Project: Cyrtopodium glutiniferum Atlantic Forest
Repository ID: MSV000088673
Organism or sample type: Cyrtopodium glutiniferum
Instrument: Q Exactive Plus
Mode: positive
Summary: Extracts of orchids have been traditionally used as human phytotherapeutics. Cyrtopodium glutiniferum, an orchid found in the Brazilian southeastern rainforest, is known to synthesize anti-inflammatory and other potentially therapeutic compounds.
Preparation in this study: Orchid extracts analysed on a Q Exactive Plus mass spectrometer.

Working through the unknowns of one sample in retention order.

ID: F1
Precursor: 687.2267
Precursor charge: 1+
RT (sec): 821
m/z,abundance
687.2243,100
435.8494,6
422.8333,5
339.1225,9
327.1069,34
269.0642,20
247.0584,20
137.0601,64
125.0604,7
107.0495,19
By mass alone: 125.0604 C7H9O2+, 107.0495 C7H7O+.

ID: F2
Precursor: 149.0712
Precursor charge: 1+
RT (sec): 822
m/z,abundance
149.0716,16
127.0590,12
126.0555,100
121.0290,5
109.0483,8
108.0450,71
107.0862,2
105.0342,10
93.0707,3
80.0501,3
Ion formula probably C8H9N2O+. Much of the strong signal is not assigned to this ion.

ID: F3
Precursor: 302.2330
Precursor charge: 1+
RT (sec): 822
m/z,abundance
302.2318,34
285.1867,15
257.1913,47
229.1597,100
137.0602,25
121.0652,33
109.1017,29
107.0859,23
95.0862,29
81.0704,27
The ion is C16H32NO4+. A better scan would help confirm this.
Assigned peaks: 302.2318 precursor; 137.0602 C8H9O2+; 121.0652 C8H9O+; 109.1017 C8H13+; 107.0859 C8H11+; 95.0862 C7H11+; 81.0704 C6H9+

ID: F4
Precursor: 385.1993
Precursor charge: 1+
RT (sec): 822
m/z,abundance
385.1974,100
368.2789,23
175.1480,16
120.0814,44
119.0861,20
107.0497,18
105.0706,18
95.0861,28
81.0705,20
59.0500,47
By mass alone: 120.0814 C8H10N+, 119.0861 C9H11+, 107.0497 C7H7O+, 105.0706 C8H9+, 95.0861 C7H11+, 81.0705 C6H9+.

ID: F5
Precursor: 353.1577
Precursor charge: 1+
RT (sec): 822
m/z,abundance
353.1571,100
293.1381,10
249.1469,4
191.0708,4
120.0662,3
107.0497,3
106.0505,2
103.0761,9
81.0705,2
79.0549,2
Neutral losses: C2H4O2 to 293.1381. By mass alone: 120.0662 C4H10NO3+, 107.0497 C7H7O+, 106.0505 C3H8NO3+, 103.0761 C5H11O2+, 81.0705 C6H9+, 79.0549 C6H7+.

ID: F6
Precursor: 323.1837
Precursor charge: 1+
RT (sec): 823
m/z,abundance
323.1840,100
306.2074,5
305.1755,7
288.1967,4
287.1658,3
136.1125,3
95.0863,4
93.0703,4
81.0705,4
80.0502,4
C16H28NaO5+; most likely C16H28O5 as [M+Na]+. No structure assigned.
Assigned peaks: 323.1840 precursor; 95.0863 C7H11+; 93.0703 C7H9+; 81.0705 C6H9+

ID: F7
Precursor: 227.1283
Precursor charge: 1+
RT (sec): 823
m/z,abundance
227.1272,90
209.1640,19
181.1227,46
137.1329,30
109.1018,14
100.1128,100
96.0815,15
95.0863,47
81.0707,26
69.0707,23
Neutral losses: CH2O2 to 181.1227, C5H8O4 to 95.0863, C6H10O4 to 81.0707. By mass alone: 137.1329 C10H17+, 109.1018 C8H13+, 96.0815 C6H10N+, 95.0863 C7H11+, 81.0707 C6H9+.

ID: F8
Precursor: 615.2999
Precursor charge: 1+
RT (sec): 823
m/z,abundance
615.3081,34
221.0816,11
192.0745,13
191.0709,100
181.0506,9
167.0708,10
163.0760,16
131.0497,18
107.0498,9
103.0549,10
By mass alone: 107.0498 C7H7O+, 103.0549 C8H7+.

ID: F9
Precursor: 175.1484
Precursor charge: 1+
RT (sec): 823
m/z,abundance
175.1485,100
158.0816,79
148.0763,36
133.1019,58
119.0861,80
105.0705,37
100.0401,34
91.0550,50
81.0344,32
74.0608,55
Neutral losses: C3H6 to 133.1019, C4H8 to 119.0861. By mass alone: 133.1019 C10H13+, 119.0861 C9H11+, 105.0705 C8H9+, 91.0550 C7H7+.

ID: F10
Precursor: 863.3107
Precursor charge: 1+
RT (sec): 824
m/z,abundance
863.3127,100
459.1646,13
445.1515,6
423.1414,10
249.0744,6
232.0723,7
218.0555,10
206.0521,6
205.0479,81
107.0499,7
Ion formula probably C43H52NaO17+.
Assigned peaks: 863.3127 precursor; 459.1646 C22H28NaO9+; 445.1515 C23H25O9+; 423.1414 C31H19O2+; 249.0744 C11H14NaO5+; 218.0555 C10H11NaO4+•; 205.0479 C9H10NaO4+; 107.0499 C7H7O+
Structure candidates for C43H52O17 [M+Na]+, most likely first: COc1cc(C(O)C(CO)Oc2c(OC)cc(C(O)C(CO)Oc3c(OC)cc(C4Oc5c(OC)cc(C=CCO)cc5C4CO)cc3OC)cc2OC)cc(OC)c1O (in silico) (13%); other (87%)

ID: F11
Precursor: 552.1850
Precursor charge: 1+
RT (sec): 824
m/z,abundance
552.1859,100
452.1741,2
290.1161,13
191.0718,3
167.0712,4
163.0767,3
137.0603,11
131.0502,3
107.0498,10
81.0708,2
Tentative formulas, best first: C27H31NNaO10+ (score 0.65, explains 74%). If right, neutral C27H31NO10, [M+Na]+. Assuming C27H31NNaO10+: assigned ions: 452.1741 C25H26NO7+, 290.1161 C17H17NNaO2+, 191.0718 C11H11O3+, 167.0712 C9H11O3+, 163.0767 C10H11O2+, 137.0603 C8H9O2+, 131.0502 C9H7O+, 107.0498 C7H7O+, 81.0708 C6H9+.

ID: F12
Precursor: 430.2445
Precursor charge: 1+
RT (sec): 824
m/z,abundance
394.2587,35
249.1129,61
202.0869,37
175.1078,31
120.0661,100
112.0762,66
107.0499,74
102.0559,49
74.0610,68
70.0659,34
Ion formula probably C21H36NO8+.
Assigned peaks: 202.0869 C12H12NO2+; 120.0661 C4H10NO3+; 112.0762 C6H10NO+; 107.0499 C7H7O+; 102.0559 C4H8NO2+; 74.0610 C3H8NO+; 70.0659 C4H8N+

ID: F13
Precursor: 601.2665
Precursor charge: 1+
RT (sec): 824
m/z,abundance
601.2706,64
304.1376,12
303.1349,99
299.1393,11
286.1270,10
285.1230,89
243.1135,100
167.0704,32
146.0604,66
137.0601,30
Ion formula probably C33H37N4O7+. This spectrum alone may not be enough to confirm it.
Assigned peaks: 601.2706 precursor; 303.1349 C16H19N2O4+; 285.1230 C13H19NO6+•; 243.1135 C14H15N2O2+; 167.0704 C9H11O3+; 146.0604 C9H8NO+; 137.0601 C8H9O2+

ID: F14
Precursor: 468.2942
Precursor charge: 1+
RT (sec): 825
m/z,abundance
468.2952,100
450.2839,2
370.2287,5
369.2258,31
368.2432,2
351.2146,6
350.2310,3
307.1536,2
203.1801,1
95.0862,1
C23H43NNaO7+; most likely C23H43NO7 as [M+Na]+. No structure assigned. This ion alone may not settle the call.
Assigned peaks: 468.2952 precursor; 450.2839 C23H41NNaO6+ (loss of H2O); 369.2258 C18H34NaO6+ (loss of C5H9NO); 368.2432 C18H35NNaO5+; 307.1536 C15H24NaO5+; 203.1801 C15H23+

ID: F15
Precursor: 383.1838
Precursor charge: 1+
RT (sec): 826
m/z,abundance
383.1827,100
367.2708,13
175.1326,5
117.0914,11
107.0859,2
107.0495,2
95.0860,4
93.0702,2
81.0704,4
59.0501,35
By mass alone: 117.0914 C6H13O2+, 107.0859 C8H11+, 107.0495 C7H7O+, 95.0860 C7H11+, 93.0702 C7H9+, 81.0704 C6H9+.

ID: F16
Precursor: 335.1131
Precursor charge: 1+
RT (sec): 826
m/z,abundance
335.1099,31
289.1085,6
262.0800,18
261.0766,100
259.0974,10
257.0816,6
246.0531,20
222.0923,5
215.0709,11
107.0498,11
C17H19O7+; most likely C17H18O7 as [M+H]+. No structure assigned.
Assigned peaks: 289.1085 C16H17O5+ (loss of CH2O2); 261.0766 C14H13O5+ (loss of C3H6O2); 259.0974 C15H15O4+ (loss of C2H4O3); 257.0816 C15H13O4+ (loss of C2H6O3); 246.0531 C13H10O5+•; 215.0709 C13H11O3+; 107.0498 C7H7O+

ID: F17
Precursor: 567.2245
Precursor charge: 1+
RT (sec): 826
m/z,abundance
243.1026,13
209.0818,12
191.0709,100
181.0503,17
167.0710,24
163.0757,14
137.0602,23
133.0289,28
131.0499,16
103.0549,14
By mass alone: 103.0549 C8H7+.

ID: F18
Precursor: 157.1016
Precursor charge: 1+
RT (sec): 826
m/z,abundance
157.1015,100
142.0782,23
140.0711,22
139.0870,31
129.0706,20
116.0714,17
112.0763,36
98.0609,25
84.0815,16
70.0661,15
Neutral losses: C2H4 to 129.0706. By mass alone: 129.0706 C10H9+.

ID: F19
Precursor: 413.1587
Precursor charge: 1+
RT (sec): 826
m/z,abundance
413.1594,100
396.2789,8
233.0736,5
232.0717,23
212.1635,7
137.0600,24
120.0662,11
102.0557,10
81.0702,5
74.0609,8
C21H26NaO7+; most likely C21H26O7 as [M+Na]+. No structure assigned.
Assigned peaks: 413.1594 precursor; 232.0717 C11H13NaO4+•; 137.0600 C8H9O2+; 81.0702 C6H9+

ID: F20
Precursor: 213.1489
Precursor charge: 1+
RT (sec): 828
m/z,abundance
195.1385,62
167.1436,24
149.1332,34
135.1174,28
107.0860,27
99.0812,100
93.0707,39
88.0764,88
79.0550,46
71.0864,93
Neutral losses: H2O to 195.1385, CH2O2 to 167.1436, CH2O2 + H2O to 149.1332. By mass alone: 167.1436 C11H19O+, 149.1332 C11H17+, 135.1174 C10H15+, 107.0860 C8H11+, 99.0812 C6H11O+, 93.0707 C7H9+, 79.0550 C6H7+, 71.0864 C5H11+.

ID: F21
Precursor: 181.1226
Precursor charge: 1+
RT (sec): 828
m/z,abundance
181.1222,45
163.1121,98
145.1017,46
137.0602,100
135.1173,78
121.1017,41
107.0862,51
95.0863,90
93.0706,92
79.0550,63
C11H17O2+; most likely C11H16O2 as [M+H]+. No structure assigned.
Assigned peaks: 181.1222 precursor; 163.1121 C11H15O+ (loss of H2O); 145.1017 C11H13+ (loss of 2 H2O); 137.0602 C8H9O2+ (loss of C3H8); 135.1173 C10H15+ (loss of CH2O2); 121.1017 C9H13+ (loss of C2H4O2); 107.0862 C8H11+ (loss of C3H6O2); 95.0863 C7H11+ (loss of C4H6O2); 93.0706 C7H9+ (loss of C4H8O2); 79.0550 C6H7+

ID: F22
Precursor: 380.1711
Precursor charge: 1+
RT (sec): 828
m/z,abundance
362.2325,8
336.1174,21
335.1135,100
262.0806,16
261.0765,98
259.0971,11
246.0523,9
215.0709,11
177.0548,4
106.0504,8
Tentative formulas, best first: C19H26NO7+ (score 0.56, explains 58%). Assuming C19H26NO7+: main product ions: 335.1135 C17H19O7+, 261.0765 C14H13O5+, 259.0971 C15H15O4+, 215.0709 C13H11O3+. Neutral losses: C2H7N to 335.1135.

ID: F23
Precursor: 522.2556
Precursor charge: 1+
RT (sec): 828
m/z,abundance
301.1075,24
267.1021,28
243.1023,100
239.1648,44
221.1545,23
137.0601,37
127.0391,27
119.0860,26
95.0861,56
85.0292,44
C23H40NO12+; most likely C23H36O12 as [M+NH4]+. No structure assigned.
Assigned peaks: 267.1021 C17H15O3+; 243.1023 C15H15O3+; 239.1648 C14H23O3+; 221.1545 C14H21O2+; 137.0601 C8H9O2+; 127.0391 C6H7O3+; 119.0860 C9H11+; 95.0861 C7H11+; 85.0292 C4H5O2+

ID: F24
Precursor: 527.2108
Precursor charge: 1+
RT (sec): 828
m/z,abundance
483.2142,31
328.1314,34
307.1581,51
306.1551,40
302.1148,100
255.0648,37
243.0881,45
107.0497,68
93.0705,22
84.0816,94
By mass alone: 107.0497 C7H7O+, 93.0705 C7H9+, 84.0816 C5H10N+.

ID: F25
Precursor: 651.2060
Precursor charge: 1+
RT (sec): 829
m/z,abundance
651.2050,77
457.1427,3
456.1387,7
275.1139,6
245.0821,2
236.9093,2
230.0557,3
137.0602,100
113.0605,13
Ion formula probably C32H36NaO13+.
Assigned peaks: 651.2050 precursor; 275.1139 C12H19O7+; 137.0602 C8H9O2+; 113.0605 C6H9O2+

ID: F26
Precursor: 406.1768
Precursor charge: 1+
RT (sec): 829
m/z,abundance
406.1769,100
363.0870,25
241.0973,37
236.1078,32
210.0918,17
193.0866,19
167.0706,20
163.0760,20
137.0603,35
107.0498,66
C23H24N3O4+; most likely C23H23N3O4 as [M+H]+. No structure assigned.
Assigned peaks: 406.1769 precursor; 236.1078 C16H14NO+; 210.0918 C14H12NO+; 193.0866 C11H13O3+; 167.0706 C9H11O3+; 163.0760 C10H11O2+; 137.0603 C8H9O2+; 107.0498 C7H7O+

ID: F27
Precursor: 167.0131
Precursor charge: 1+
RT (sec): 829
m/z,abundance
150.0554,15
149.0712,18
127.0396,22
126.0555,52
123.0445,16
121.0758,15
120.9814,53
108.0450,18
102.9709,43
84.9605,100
Probably not a sample metabolite as such: calcium adduct ion, CaC5H7N2O2+.

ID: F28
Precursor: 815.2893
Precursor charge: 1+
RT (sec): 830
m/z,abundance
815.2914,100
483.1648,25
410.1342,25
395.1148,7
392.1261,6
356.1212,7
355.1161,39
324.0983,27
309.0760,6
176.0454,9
Ion formula probably C42H48NaO15+.
Assigned peaks: 815.2914 precursor; 483.1648 C24H28NaO9+; 395.1148 C22H19O7+; 392.1261 C21H21NaO6+•; 355.1161 C18H20NaO6+; 324.0983 C17H17NaO5+•; 309.0760 C16H14NaO5+; 176.0454 C8H9NaO3+•

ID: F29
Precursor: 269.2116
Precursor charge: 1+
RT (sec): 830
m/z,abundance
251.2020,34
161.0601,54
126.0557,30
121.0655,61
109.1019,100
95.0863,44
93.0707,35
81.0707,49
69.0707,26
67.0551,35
Ion formula probably C16H29O3+.
Assigned peaks: 251.2020 C16H27O2+ (loss of H2O); 121.0655 C8H9O+; 109.1019 C8H13+; 95.0863 C7H11+; 93.0707 C7H9+; 81.0707 C6H9+; 69.0707 C5H9+; 67.0551 C5H7+

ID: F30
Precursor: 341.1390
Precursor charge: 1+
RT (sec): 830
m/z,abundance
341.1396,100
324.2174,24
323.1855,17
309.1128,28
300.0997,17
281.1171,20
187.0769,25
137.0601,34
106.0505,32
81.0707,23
Ion formula probably C20H21O5+.
Assigned peaks: 341.1396 precursor; 187.0769 C12H11O2+; 137.0601 C8H9O2+; 81.0707 C6H9+
